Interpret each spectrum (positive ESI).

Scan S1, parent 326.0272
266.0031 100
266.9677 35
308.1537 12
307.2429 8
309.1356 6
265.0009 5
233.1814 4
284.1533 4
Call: Reads as inorganic or metal-containing ion. A better scan would help confirm this. Estimated probability 0.78. Observed at 75.2 min.

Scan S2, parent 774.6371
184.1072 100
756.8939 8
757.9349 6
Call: Best ion formula, uncertain: C44H89NO7P+. A better scan would help confirm this. Observed at 75.7 min.

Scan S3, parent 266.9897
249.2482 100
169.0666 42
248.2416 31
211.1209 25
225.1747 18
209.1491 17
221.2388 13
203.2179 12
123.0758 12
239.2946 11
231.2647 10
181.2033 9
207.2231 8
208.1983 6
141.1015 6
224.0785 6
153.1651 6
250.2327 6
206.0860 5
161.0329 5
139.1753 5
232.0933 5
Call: Reads as inorganic or metal-containing ion. A better scan would help confirm this. Estimated probability 0.78. Observed at 75.5 min.

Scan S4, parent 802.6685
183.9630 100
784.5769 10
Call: Best ion formula, uncertain: C46H93NO7P+. A better scan would help confirm this. Observed at 76.2 min.

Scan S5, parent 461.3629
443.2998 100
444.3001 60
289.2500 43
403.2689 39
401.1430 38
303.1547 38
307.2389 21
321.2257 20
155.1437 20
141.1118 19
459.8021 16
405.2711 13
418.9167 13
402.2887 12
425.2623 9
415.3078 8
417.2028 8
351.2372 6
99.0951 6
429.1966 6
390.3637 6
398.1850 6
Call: Best ion formula, uncertain: C29H49O4+. A better scan would help confirm this. Observed at 76.1 min.

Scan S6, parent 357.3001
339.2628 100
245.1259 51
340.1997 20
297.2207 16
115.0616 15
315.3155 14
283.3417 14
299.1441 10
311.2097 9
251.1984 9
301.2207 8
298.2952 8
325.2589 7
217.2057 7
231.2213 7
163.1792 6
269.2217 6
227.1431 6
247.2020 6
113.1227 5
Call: Best ion formula, uncertain: C21H41O4+. A better scan would help confirm this. Much of the strong signal is not assigned to this ion. Observed at 75.4 min.

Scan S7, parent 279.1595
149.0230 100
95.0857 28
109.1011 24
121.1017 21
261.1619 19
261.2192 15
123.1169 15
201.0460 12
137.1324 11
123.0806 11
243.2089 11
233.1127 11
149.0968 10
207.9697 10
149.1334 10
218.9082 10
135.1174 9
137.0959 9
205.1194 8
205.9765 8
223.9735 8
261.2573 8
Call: C16H23O4+; most likely C16H22O4 as [M+H]+. No structure assigned. Class: Benzene and substituted derivatives. Estimated probability 0.82. Observed at 75.4 min.
Annotated peaks: 149.0968 C10H13O+; 149.0230 C8H5O3+; 137.1324 C10H17+; 137.0959 C9H13O+; 135.1174 C10H15+; 123.1169 C9H15+; 123.0806 C8H11O+; 121.1017 C9H13+; 109.1011 C8H13+; 95.0857 C7H11+

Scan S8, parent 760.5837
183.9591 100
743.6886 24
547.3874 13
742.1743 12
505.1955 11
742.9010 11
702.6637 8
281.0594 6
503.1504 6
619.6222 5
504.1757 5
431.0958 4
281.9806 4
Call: Best ion formula, uncertain: C42H83NO8P+. A better scan would help confirm this. Much of the strong signal is not assigned to this ion. Observed at 75.4 min.

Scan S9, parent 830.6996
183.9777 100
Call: Best ion formula, uncertain: C48H97NO7P+. A better scan would help confirm this. Observed at 75.4 min.

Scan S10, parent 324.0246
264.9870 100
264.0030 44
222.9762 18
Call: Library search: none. Ranked ion formulas (unconfirmed): C8H16KNO8P+ (score 0.41, explains 100%). Losses from the precursor: C2H4O2 to 264.0030. Observed at 75.9 min.

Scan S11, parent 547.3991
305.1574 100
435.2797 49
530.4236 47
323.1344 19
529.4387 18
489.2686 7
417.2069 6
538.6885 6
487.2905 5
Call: Composition C33H55O6+; not identified further. A better scan would help confirm this. Much of the strong signal is not assigned to this ion. Observed at 75.8 min.

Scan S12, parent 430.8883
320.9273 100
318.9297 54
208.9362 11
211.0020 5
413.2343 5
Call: Reads as inorganic or metal-containing ion. Estimated probability 0.65. Observed at 75.6 min.

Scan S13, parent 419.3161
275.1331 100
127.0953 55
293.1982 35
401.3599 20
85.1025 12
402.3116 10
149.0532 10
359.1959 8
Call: Best ion formula, uncertain: C26H43O4+. A better scan would help confirm this. Much of the strong signal is not assigned to this ion. Observed at 75.2 min.

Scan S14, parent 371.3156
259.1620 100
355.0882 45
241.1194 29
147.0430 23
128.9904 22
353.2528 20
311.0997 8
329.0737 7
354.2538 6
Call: Composition C22H43O4+; not identified further. A better scan would help confirm this. Much of the strong signal is not assigned to this ion. Observed at 76.0 min.

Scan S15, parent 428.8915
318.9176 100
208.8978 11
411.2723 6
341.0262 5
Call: Composition C9H16Cl6O4P+; not identified further. A better scan would help confirm this. Much of the strong signal is not assigned to this ion. Observed at 75.8 min.

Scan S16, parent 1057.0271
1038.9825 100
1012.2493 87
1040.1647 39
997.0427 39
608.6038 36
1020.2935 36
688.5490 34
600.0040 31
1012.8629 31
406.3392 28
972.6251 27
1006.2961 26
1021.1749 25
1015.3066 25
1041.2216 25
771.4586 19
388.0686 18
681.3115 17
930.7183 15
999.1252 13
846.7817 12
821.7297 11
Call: Best ion formula, uncertain: C69H134NO5+. A better scan would help confirm this. Observed at 75.3 min.

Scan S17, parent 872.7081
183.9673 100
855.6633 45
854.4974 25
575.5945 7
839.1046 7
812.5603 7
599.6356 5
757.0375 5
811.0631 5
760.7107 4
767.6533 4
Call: Best ion formula, uncertain: C50H99NO8P+. A better scan would help confirm this. Observed at 76.2 min.

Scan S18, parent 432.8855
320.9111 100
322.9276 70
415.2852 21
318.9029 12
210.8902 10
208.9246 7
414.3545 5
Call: Reads as inorganic or metal-containing ion. Estimated probability 0.80. Observed at 75.3 min.

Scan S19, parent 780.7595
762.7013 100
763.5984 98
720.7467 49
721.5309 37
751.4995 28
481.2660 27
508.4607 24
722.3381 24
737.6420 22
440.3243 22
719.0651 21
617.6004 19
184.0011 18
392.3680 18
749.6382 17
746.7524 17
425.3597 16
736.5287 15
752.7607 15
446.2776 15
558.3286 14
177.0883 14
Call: Best ion formula, uncertain: C53H98NO2+. Observed at 76.2 min.

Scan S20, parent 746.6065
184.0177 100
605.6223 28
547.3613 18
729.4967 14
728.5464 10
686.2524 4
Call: Best ion formula, uncertain: C42H85NO7P+. A better scan would help confirm this. Much of the strong signal is not assigned to this ion. Observed at 75.8 min.

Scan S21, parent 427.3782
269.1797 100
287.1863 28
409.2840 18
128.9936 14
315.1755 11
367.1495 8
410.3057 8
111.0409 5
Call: Composition C26H51O4+; not identified further. A better scan would help confirm this. Much of the strong signal is not assigned to this ion. Observed at 75.9 min.

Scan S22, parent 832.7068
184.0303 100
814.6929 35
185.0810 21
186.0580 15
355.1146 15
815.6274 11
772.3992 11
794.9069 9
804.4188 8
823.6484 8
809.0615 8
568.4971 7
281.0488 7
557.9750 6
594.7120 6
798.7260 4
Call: Best ion formula, uncertain: C48H97NO7P+. The selected precursor is its M+2 isotope peak. Estimated probability 0.60. Observed at 75.5 min.

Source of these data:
Species: Homo sapiens
Acquired on: LTQ Orbitrap Velos
Study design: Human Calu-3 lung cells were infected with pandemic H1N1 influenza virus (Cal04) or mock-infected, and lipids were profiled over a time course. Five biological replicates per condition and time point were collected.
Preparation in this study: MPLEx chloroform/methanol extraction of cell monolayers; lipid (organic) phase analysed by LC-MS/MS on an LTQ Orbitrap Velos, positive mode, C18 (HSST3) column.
Sample: strain: Calu-3; time: 0 h; material: cultured lung cells, lipid extract; extract: MPLEx chloroform/methanol, organic phase (lipids); method: lipidomics LC-MS/MS, positive mode, C18 column, LTQ Orbitrap Velos; treatment: pandemic H1N1 influenza virus (Cal04)
Dataset: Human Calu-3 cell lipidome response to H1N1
